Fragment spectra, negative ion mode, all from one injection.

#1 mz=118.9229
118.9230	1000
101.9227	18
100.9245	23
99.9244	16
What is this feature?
Reads as inorganic or metal-containing ion. Observed at 2.3 min. CE 21.5.

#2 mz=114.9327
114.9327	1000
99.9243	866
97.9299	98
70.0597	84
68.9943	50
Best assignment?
Reads as inorganic or metal-containing ion. A better scan would help confirm this. Observed at 2.3 min. CE 21.5.

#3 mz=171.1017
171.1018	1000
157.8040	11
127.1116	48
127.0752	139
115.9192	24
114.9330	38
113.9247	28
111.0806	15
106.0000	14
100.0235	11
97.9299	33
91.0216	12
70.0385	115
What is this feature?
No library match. No formula scored well. Mass differences fit CO2 to 127.1116, C2H4O2 to 111.0806. Observed at 2.3 min. CE 21.5.

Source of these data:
Sample origin: Solanum lycopersicum
Instrument: Thermo Q Exactive Plus Orbitrap
Study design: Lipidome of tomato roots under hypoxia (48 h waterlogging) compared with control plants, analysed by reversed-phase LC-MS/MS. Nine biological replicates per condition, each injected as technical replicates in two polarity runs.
Strain: Moneymaker
Method: C30 reversed phase, negative mode
Extract: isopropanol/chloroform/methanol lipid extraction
Material: roots
Treatment: control (no waterlogging)
Project: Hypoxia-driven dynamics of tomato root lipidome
